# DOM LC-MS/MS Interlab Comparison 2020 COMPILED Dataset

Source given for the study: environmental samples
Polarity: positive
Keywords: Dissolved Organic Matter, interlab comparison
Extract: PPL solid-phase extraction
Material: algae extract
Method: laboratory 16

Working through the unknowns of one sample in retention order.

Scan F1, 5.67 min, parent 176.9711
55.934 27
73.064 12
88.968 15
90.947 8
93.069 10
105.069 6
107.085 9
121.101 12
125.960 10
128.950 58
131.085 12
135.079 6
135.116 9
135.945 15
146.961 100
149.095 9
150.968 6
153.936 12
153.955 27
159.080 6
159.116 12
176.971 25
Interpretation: Reads as inorganic or metal-containing ion. Confidence 0.80.

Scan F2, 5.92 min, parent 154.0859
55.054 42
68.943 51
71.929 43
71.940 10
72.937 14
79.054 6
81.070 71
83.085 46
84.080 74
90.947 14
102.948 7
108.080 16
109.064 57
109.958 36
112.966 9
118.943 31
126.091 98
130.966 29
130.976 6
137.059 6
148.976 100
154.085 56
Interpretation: The ion is C8H12NO2+. Confidence 1.00.
Assigned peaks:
  m/z 55.054 C4H7+ (loss of C4H5NO2)
  m/z 79.054 C6H7+ (loss of C2H5NO2)
  m/z 81.070 C6H9+ (loss of C2H3NO2)
  m/z 83.085 C6H11+ (loss of C2HNO2)
  m/z 84.080 C5H10N+ (loss of C3H2O2)
  m/z 108.080 C7H10N+ (loss of CH2O2)
  m/z 109.064 C7H9O+ (loss of CH3NO)
  m/z 126.091 C7H12NO+ (loss of CO)
  m/z 137.059 C8H9O2+ (loss of NH3)
  m/z 154.085 C8H12NO2+ precursor

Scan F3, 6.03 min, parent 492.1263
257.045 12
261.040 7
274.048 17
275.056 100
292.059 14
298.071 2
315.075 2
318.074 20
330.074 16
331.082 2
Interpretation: Neutral losses: C6H10O5 to 330.074. Tentative formulas, best first: C24H23NNaO9+, score 0.36. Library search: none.

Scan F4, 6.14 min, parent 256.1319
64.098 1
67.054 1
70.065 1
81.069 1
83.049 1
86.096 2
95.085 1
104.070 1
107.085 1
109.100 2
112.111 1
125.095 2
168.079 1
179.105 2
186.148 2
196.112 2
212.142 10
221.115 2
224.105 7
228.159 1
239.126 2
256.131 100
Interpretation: Tentative composition C16H18NO2+. Confidence 0.57.
Assigned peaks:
  m/z 67.054 C5H7+
  m/z 70.065 C4H8N+
  m/z 81.069 C6H9+
  m/z 83.049 C5H7O+
  m/z 86.096 C5H12N+
  m/z 95.085 C7H11+
  m/z 104.070 C4H10NO2+
  m/z 107.085 C8H11+
  m/z 109.100 C8H13+
  m/z 125.095 C8H13O+
  m/z 179.105 C11H15O2+ (loss of C5H3N)
  m/z 196.112 C14H14N+ (loss of C2H4O2)
  m/z 212.142 C15H18N+ (loss of CO2)
  m/z 224.105 C15H14NO+ (loss of CH4O)
  m/z 256.131 C16H18NO2+ precursor

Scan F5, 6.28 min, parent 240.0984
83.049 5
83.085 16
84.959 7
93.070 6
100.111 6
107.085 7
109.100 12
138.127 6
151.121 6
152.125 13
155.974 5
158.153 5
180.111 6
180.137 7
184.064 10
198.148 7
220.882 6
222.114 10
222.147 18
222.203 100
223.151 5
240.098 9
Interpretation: Fragments with one fitting formula: 109.100 C8H13+, 107.085 C8H11+, 100.111 C6H14N+, 93.070 C7H9+, 83.085 C6H11+. No formula scored well. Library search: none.

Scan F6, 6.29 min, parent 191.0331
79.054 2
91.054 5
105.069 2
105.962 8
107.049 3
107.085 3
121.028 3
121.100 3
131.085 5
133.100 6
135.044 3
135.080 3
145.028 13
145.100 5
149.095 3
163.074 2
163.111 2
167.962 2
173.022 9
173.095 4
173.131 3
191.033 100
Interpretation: C10H7O4+; most likely C10H6O4 as [M+H]+. No structure assigned.

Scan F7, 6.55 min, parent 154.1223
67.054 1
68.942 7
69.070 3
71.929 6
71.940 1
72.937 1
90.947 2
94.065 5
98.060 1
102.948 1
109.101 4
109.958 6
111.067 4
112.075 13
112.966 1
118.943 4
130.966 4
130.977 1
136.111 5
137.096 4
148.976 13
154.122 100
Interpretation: The ion is C9H16NO+.

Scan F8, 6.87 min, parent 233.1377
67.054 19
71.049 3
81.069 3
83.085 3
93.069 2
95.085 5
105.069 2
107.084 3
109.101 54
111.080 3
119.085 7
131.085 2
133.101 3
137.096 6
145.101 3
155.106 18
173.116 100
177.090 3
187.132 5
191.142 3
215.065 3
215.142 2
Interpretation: C11H21O5+; most likely C11H20O5 as [M+H]+. No structure assigned. Confidence 0.90.
Assigned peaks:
  m/z 67.054 C5H7+
  m/z 95.085 C7H11+
  m/z 109.101 C8H13+
  m/z 119.085 C9H11+
  m/z 137.096 C9H13O+ (loss of C2H8O4)
  m/z 155.106 C9H15O2+ (loss of C2H6O3)
  m/z 173.116 C9H17O3+ (loss of C2H4O2)
  m/z 187.132 C10H19O3+ (loss of CH2O2)

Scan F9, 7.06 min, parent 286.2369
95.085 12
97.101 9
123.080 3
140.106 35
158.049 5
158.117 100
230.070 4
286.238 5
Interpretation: C16H32NO3+; most likely C16H31NO3 as [M+H]+. No structure assigned. Confidence 0.76.
Assigned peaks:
  m/z 95.085 C7H11+
  m/z 97.101 C7H13+
  m/z 140.106 C8H14NO+
  m/z 158.117 C8H16NO2+
  m/z 286.238 C16H32NO3+ precursor

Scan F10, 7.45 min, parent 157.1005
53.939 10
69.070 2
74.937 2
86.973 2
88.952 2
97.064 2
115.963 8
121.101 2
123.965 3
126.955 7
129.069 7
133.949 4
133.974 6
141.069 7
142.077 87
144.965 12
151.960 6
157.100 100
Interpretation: Tentative composition C12H13+. Confidence 0.57.
Assigned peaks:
  m/z 129.069 C10H9+ (loss of C2H4)
  m/z 141.069 C11H9+ (loss of CH4)
  m/z 142.077 C11H10+•
  m/z 157.100 C12H13+ precursor

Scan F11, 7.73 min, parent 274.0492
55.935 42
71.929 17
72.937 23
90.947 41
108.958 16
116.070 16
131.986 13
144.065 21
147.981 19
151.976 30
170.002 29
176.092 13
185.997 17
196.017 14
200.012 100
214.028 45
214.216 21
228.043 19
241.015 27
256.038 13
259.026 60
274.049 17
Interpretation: Reads as iron adduct ion (FeC10H18O5+). Confidence 0.94.

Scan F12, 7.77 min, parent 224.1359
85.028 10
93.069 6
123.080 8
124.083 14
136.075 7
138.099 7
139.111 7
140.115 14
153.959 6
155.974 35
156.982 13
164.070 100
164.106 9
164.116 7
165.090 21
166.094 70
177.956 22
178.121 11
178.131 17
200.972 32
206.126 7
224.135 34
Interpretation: The ion is C13H19O3+. The selected precursor is its M+1 isotope peak.

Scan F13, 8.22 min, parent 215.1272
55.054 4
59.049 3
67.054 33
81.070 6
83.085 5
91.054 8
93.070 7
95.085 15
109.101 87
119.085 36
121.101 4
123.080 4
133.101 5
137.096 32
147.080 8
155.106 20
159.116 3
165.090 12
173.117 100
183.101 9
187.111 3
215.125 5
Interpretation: C11H19O4+; most likely C11H18O4 as [M+H]+. No structure assigned. Confidence 0.87.
Assigned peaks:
  m/z 67.054 C5H7+
  m/z 81.070 C6H9+
  m/z 83.085 C6H11+
  m/z 91.054 C7H7+
  m/z 93.070 C7H9+
  m/z 95.085 C7H11+
  m/z 109.101 C8H13+
  m/z 119.085 C9H11+ (loss of C2H8O4)
  m/z 121.101 C9H13+ (loss of C2H6O4)
  m/z 133.101 C10H13+ (loss of CH6O4)
  m/z 137.096 C9H13O+ (loss of C2H6O3)
  m/z 147.080 C10H11O+ (loss of CH8O3)
  m/z 155.106 C9H15O2+ (loss of C2H4O2)
  m/z 165.090 C10H13O2+ (loss of CH6O2)
  m/z 173.117 C9H17O3+ (loss of C2H2O)
  m/z 183.101 C10H15O3+ (loss of CH4O)
  m/z 215.125 C11H19O4+ precursor

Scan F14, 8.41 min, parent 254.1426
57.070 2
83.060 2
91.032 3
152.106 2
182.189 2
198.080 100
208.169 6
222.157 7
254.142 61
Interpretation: Likely Irgarol, CSc1nc(NC2CC2)nc(NC(C)(C)C)n1 or a close isomer (C11H19N5S, [M+H]+). Confidence 0.80.
Assigned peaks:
  m/z 198.080 C7H12N5S+ (loss of C4H8)
  m/z 254.142 C11H20N5S+ precursor
Ranked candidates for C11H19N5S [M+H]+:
  Irgarol, CSc1nc(NC2CC2)nc(NC(C)(C)C)n1, p=0.25
  C=CCNc1nc(NC(C)(C)C)nc(SC)n1 (in silico), p=0.06
  something else, p=0.69

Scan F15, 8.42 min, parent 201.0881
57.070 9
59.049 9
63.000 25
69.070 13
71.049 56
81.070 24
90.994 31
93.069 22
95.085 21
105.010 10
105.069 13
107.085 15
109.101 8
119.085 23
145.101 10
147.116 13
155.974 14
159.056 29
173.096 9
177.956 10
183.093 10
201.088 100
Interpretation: C11H14NaO2+; most likely C11H14O2 as [M+Na]+. No structure assigned. This ion alone may not settle the call. Confidence 0.70.
Assigned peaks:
  m/z 57.070 C4H9+
  m/z 59.049 C3H7O+
  m/z 69.070 C5H9+
  m/z 71.049 C4H7O+
  m/z 81.070 C6H9+
  m/z 93.069 C7H9+
  m/z 95.085 C7H11+
  m/z 105.069 C8H9+ (loss of C3H5NaO2)
  m/z 107.085 C8H11+ (loss of C3H3NaO2)
  m/z 109.101 C8H13+ (loss of C3HNaO2)
  m/z 119.085 C9H11+ (loss of C2H3NaO2)
  m/z 201.088 C11H14NaO2+ precursor

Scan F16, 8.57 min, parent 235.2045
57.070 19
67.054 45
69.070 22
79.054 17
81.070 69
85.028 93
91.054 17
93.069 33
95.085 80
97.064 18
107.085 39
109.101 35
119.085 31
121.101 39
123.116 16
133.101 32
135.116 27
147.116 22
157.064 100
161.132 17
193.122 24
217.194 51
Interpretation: The ion is C16H27O+. Confidence 0.97.
Assigned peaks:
  m/z 57.070 C4H9+
  m/z 67.054 C5H7+
  m/z 69.070 C5H9+
  m/z 79.054 C6H7+
  m/z 81.070 C6H9+
  m/z 91.054 C7H7+
  m/z 93.069 C7H9+
  m/z 95.085 C7H11+
  m/z 97.064 C6H9O+
  m/z 107.085 C8H11+
  m/z 109.101 C8H13+
  m/z 119.085 C9H11+
  m/z 121.101 C9H13+
  m/z 123.116 C9H15+
  m/z 133.101 C10H13+
  m/z 135.116 C10H15+
  m/z 147.116 C11H15+ (loss of C5H12O)
  m/z 161.132 C12H17+ (loss of C4H10O)
  m/z 217.194 C16H25+ (loss of H2O)

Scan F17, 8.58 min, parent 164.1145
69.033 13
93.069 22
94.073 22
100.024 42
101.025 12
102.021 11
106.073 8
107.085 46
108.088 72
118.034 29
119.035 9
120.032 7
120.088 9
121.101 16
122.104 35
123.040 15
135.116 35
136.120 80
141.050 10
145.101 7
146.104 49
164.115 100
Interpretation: The ion is C11H15O+. The selected precursor is its M+1 isotope peak.

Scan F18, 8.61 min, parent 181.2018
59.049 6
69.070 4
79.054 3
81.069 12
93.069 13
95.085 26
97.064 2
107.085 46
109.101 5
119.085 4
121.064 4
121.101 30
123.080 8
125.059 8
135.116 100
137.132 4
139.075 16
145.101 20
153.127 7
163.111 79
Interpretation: No formula scored well. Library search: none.

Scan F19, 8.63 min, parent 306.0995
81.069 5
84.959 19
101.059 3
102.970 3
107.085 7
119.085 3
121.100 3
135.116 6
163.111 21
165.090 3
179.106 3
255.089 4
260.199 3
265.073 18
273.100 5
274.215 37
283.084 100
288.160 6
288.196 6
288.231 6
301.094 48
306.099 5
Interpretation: Fragments with one fitting formula: 135.116 C10H15+, 107.085 C8H11+. No formula scored well. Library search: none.

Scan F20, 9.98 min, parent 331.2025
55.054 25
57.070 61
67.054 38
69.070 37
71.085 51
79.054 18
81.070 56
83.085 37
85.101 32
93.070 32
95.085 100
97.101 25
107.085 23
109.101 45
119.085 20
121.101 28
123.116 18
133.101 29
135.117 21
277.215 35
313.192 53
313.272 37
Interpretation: Tentative composition C16H31N2O3S+. The call may need more than this one scan. Confidence 0.58.
Assigned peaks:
  m/z 55.054 C4H7+
  m/z 57.070 C4H9+
  m/z 67.054 C5H7+
  m/z 69.070 C5H9+
  m/z 71.085 C5H11+
  m/z 79.054 C6H7+
  m/z 81.070 C6H9+
  m/z 83.085 C6H11+
  m/z 85.101 C6H13+
  m/z 93.070 C7H9+
  m/z 95.085 C7H11+
  m/z 97.101 C7H13+
  m/z 107.085 C8H11+
  m/z 109.101 C8H13+
  m/z 119.085 C9H11+
  m/z 121.101 C9H13+
  m/z 123.116 C9H15+
  m/z 133.101 C10H13+
  m/z 135.117 C10H15+
  m/z 313.192 C16H29N2O2S+ (loss of H2O)

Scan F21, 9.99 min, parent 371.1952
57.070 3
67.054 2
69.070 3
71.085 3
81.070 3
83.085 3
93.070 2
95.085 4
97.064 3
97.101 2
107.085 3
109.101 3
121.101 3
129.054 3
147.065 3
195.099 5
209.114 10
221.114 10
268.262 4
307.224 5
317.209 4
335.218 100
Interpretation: C18H33ClNaO4+; most likely C18H33ClO4 as [M+Na]+. No structure assigned. Confidence 0.83.
Assigned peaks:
  m/z 95.085 C7H11+
  m/z 195.099 C9H16NaO3+
  m/z 209.114 C10H18NaO3+
  m/z 221.114 C11H18NaO3+
  m/z 307.224 C17H32NaO3+ (loss of CHClO)
  m/z 335.218 C18H32NaO4+ (loss of HCl)
Ranked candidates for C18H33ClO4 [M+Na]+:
  CCCCCC(O)C(Cl)C=CC(O)CCCCCCCC(=O)O (in silico), p=0.05
  CCCCCC(O)C=CC(Cl)C(O)CCCCCCCC(=O)O (in silico), p=0.03
  CCCCCC(Cl)C(O)C=CC(O)CCCCCCCC(=O)O (in silico), p=0.03
  something else, p=0.89

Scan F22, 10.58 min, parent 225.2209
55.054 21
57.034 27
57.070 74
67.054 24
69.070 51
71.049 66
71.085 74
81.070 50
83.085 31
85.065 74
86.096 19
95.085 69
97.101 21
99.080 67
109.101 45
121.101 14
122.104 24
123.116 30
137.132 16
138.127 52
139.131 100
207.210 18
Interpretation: Neutral losses: H2O to 207.210. Fragments with one fitting formula: 137.132 C10H17+, 123.116 C9H15+, 109.101 C8H13+, 97.101 C7H13+, 95.085 C7H11+, 83.085 C6H11+, 81.070 C6H9+, 71.085 C5H11+, 69.070 C5H9+, 67.054 C5H7+, 57.070 C4H9+, 57.034 C3H5O+, 55.054 C4H7+. No formula scored well. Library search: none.
